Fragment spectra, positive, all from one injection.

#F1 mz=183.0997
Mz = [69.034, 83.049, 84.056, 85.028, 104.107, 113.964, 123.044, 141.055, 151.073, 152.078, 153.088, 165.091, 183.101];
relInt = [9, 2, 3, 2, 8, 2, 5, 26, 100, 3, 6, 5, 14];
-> Losses from the precursor: CH4O to 151.073. Fragments with one fitting formula: 141.055 C7H9O3+, 104.107 C5H14NO+, 69.034 C4H5O+. Formula: undetermined. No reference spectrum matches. Elutes at 0.3 min.

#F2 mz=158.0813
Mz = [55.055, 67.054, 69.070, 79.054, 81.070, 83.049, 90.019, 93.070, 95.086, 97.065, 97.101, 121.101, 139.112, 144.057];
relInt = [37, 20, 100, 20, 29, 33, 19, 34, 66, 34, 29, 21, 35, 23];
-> Losses from the precursor: C5H8 to 90.019, C2H5NO2 to 83.049. Ion C7H12NO3+, likely [M+H]+ of C7H11NO3; structure open. Elutes at 0.2 min.

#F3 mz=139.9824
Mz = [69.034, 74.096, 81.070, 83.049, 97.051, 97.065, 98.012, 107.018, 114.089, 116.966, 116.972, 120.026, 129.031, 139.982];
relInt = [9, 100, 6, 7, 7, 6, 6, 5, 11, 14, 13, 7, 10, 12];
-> Likely inorganic or metal-containing ion. A better scan would help confirm this. Elutes at 0.2 min.

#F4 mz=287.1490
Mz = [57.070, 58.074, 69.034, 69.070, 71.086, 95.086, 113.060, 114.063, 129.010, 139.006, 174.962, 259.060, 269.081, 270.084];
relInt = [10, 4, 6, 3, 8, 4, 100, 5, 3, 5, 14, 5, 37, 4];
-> [M+H]+ of C14H22O6; best candidate, uncertain: C=C(C)C(=O)OCCOCCOCCOC(=O)C(=C)C. Elutes at 0.1 min.
Ranked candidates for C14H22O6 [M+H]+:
  C=C(C)C(=O)OCCOCCOCCOC(=O)C(=C)C 55%
  something else 45%

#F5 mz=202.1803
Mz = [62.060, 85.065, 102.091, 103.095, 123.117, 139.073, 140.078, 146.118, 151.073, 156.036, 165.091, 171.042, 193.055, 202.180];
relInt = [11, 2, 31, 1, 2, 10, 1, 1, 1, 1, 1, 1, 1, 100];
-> [M+H]+ of C11H23NO2, probably 4-Hydroxy-1-(2-hydroxyethyl)-2,2,6,6-tetramethylpiperidine, CC1(C)CC(O)CC(C)(C)N1CCO. Elutes at 0.3 min.
Ranked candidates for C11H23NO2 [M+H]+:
  4-Hydroxy-1-(2-hydroxyethyl)-2,2,6,6-tetramethylpiperidine, CC1(C)CC(O)CC(C)(C)N1CCO 76%
  1-(2-hydroxyethyl)-2,2,5,6-tetramethylpiperidin-4-ol, CC1C(O)CC(C)(C)N(CCO)C1C 4%
  1-(2-hydroxyethyl)-2,2,5,5-tetramethylpiperidin-4-ol, CC1(C)CN(CCO)C(C)(C)CC1O 4%
  something else 16%

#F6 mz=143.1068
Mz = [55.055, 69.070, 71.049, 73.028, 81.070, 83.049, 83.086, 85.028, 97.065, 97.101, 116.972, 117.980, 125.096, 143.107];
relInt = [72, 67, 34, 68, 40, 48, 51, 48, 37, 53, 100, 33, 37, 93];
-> Losses from the precursor: H2O to 125.096, CH2O2 to 97.101, C2H6O to 97.065, C2H4O2 to 83.086. Fragments with one fitting formula: 97.101 C7H13+, 83.086 C6H11+, 73.028 C3H5O2+, 69.070 C5H9+, 55.055 C4H7+. Formula: undetermined. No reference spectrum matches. Elutes at 0.1 min.

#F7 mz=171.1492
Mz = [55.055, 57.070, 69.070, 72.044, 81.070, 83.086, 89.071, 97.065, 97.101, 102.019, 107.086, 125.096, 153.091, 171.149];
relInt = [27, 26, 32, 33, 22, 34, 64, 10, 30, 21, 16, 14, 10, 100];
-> Ion C9H19N2O+, likely [M+H]+ of C9H18N2O; structure open. Elutes at 0.1 min.

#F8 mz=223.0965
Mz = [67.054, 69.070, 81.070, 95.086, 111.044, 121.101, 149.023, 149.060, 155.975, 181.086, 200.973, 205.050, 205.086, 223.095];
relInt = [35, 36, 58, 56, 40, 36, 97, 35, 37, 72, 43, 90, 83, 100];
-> Losses from the precursor: H2O to 205.086, C2H2O to 181.086. Fragments with one fitting formula: 111.044 C6H7O2+, 95.086 C7H11+, 81.070 C6H9+, 69.070 C5H9+, 67.054 C5H7+. Formula: undetermined. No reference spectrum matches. Elutes at 0.2 min.

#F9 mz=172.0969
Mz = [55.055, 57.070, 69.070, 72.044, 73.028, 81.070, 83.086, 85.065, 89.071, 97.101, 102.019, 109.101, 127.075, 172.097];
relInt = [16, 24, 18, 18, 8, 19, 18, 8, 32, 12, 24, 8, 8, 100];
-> Losses from the precursor: CH3NO to 127.075. Ion C8H14NO3+, likely [M+H]+ of C8H13NO3; structure open. Elutes at 0.2 min.

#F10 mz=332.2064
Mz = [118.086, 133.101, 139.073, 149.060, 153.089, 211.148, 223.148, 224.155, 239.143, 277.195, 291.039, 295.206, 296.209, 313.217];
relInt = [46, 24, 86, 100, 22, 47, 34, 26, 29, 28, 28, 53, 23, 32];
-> Tentative composition C16H30NO6+. A better scan would help confirm this. Elutes at 0.3 min.

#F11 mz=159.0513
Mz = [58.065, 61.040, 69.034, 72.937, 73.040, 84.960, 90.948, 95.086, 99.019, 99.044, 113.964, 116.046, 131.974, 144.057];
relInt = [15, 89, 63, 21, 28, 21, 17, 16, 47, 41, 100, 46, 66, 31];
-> Losses from the precursor: HNCO to 116.046. Ion C4H7N4O3+, likely [M+H]+ of C4H6N4O3; structure open. Elutes at 0.3 min.

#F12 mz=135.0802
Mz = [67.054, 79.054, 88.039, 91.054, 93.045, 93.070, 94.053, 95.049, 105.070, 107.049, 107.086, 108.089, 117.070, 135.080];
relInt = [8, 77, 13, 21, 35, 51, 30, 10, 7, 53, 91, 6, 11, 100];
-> Losses from the precursor: H2O to 117.070, CO to 107.086, C2H4 to 107.049, C2H2O to 93.070. Composition C9H11O+; not identified further. A better scan would help confirm this. Elutes at 0.1 min.

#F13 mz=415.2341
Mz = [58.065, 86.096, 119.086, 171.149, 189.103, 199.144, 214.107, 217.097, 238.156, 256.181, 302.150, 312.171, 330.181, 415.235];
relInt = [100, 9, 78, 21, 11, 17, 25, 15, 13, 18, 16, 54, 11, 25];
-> [M+H]+ of C22H30N4O4; a weak lead is Tentoxin, CC(C)CC1NC(=O)C(C)N(C)C(=O)CNC(=O)C(=Cc2ccccc2)N(C)C1=O or something close to it. Elutes at 0.2 min.
Ranked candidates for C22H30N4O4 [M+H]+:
  Tentoxin, CC(C)CC1NC(=O)C(C)N(C)C(=O)CNC(=O)C(=Cc2ccccc2)N(C)C1=O 69%
  CC(C)CC1NC(=O)C(=Cc2ccccc2)N(C)C(=O)CNC(=O)C(C)N(C)C1=O 3%
  something else 28%

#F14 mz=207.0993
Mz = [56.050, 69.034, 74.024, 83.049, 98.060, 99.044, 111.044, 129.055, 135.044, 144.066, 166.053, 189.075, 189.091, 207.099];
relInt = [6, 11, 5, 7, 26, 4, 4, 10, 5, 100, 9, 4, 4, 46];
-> Tentative composition C10H16NaO3+. Another ion of the same compound would help confirm this. Much of the strong signal is not assigned to this ion. Elutes at 0.3 min.

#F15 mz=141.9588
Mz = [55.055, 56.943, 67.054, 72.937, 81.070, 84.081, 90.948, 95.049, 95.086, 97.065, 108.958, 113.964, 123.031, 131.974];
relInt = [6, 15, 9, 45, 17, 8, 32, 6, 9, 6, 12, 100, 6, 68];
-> Likely inorganic or metal-containing ion. Elutes at 0.1 min.

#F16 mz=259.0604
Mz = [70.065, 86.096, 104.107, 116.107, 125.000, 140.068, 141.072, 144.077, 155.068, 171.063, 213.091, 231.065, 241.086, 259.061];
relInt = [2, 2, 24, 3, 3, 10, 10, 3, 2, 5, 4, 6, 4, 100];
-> Losses from the precursor: CO to 231.065. Fragments with one fitting formula: 144.077 C5H10N3O2+, 104.107 C5H14NO+, 70.065 C4H8N+. Commonly read as 104.107 (choline), though other structures fit. Formula: undetermined. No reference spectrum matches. Elutes at 0.2 min.

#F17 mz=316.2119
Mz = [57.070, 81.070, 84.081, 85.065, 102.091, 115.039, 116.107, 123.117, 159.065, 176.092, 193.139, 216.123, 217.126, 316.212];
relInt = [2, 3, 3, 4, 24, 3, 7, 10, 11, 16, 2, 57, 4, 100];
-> [M+H]+ of C16H29NO5; best candidate, uncertain: COC(=O)CCC(=O)OCCN1C(C)(C)CC(O)CC1(C)C. Elutes at 0.3 min.
Ranked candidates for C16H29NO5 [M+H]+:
  COC(=O)CCC(=O)OCCN1C(C)(C)CC(O)CC1(C)C 64%
  C=C(CC(=O)OC)OOCCN1C(C)(C)CC(O)CC1(C)C 6%
  COC(=O)CCC(=O)OCCN1C(C)(C)CCC(O)C1(C)C 3%
  something else 27%

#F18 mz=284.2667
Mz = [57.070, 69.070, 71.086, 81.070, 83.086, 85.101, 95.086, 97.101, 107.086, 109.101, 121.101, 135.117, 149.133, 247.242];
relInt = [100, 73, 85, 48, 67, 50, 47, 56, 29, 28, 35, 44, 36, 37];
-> Fragments with one fitting formula: 83.086 C6H11+, 81.070 C6H9+, 71.086 C5H11+, 69.070 C5H9+, 57.070 C4H9+. Formula: undetermined. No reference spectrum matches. Elutes at 0.1 min.

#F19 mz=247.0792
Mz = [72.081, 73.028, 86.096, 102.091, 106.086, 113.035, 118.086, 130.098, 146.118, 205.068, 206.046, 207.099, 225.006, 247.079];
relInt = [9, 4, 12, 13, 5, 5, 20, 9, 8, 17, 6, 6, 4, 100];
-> Losses from the precursor: C2H2O to 205.068. Fragments with one fitting formula: 113.035 C4H5N2O2+, 73.028 C3H5O2+, 72.081 C4H10N+. Formula: undetermined. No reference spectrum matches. Elutes at 0.3 min.

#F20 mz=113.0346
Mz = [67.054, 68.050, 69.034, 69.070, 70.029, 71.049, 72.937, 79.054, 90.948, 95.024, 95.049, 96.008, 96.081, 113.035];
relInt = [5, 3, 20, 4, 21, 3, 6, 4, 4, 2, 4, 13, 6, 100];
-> Losses from the precursor: NH3 to 96.008, H2O to 95.024, HNCO to 70.029. Ion C4H5N2O2+, likely [M+H]+ of C4H4N2O2; structure open. Elutes at 0.3 min.

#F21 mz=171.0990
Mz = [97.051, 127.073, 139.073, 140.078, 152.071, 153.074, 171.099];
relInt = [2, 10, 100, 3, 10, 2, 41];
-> Losses from the precursor: CH4O to 139.073. [M+H]+ of C5H10N6O, probably 2-N-(methoxymethyl)-1,3,5-triazine-2,4,6-triamine, COCNc1nc(N)nc(N)n1. Elutes at 0.3 min.
Ranked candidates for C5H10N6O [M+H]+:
  2-N-(methoxymethyl)-1,3,5-triazine-2,4,6-triamine, COCNc1nc(N)nc(N)n1 73%
  something else 27%

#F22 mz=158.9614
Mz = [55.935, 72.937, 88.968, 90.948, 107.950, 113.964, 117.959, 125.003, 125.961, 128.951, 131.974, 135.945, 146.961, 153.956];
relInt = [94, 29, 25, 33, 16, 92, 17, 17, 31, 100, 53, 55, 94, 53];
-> Likely inorganic or metal-containing ion. Elutes at 0.2 min.

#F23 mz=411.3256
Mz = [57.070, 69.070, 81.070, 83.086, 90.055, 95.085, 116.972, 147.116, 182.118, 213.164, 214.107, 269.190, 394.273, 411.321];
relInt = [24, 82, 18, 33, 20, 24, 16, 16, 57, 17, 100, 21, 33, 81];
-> Fragments with one fitting formula: 95.085 C7H11+, 90.055 C3H8NO2+, 83.086 C6H11+, 69.070 C5H9+, 57.070 C4H9+. Formula: undetermined. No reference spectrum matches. Elutes at 0.2 min.

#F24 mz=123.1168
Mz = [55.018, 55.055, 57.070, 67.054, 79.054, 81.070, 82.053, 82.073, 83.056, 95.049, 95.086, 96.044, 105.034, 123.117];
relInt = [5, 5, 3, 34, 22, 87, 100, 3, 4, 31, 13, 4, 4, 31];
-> Losses from the precursor: C2H4 to 95.086, C3H6 to 81.070, C4H8 to 67.054. Composition C9H15+; not identified further. Elutes at 0.2 min.

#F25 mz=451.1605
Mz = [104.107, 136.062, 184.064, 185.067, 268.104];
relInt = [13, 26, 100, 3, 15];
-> Fragments with one fitting formula: 136.062 C5H6N5+, 104.107 C5H14NO+. Commonly read as 136.062 (protonated adenine), though other structures fit. Formula: undetermined. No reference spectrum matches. Elutes at 0.3 min.

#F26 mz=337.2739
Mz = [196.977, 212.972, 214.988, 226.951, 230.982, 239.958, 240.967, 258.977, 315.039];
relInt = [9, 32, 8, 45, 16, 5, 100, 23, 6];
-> Composition C21H37O3+; not identified further. A better scan would help confirm this. Much of the strong signal is not assigned to this ion. Elutes at 0.2 min.

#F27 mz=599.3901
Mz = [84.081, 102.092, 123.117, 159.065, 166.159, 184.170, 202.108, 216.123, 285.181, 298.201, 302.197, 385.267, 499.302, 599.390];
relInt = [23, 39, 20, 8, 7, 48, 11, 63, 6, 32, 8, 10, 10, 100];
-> Tentative composition C31H55N2O9+. Elutes at 0.3 min.

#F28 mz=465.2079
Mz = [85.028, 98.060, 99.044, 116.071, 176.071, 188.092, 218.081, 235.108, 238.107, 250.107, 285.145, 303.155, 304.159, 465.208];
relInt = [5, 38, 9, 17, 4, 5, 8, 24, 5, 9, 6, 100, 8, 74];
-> Losses from the precursor: C6H10O5 to 303.155. [M+H]+ of C19H32N2O11; a weak lead is COC1=C(NC(CCC(N)=O)COC2OC(CO)C(O)C(O)C2O)CC(O)(CO)CC1=O or something close to it. Elutes at 0.3 min.
Ranked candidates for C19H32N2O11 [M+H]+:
  COC1=C(NC(CCC(N)=O)COC2OC(CO)C(O)C(O)C2O)CC(O)(CO)CC1=O 26%
  COC1=C(NC(CCC(N)=O)COC2C(CO)OC(O)C(O)C2O)CC(O)(CO)CC1=O 13%
  something else 61%

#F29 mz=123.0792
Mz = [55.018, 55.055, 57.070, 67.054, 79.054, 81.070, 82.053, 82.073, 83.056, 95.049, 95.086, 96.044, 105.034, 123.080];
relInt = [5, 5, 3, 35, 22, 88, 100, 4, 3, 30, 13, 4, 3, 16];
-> Composition C8H11O+; not identified further. Elutes at 0.1 min.

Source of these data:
Organism or sample type: Alternaria
Instrument: Q Exactive
Study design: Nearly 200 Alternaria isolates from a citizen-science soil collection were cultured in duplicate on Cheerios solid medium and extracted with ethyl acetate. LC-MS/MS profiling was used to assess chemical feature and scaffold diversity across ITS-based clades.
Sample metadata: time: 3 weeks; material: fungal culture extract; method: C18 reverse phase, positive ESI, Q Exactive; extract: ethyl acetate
Project: Chemical and Genetic Fungal Diversity
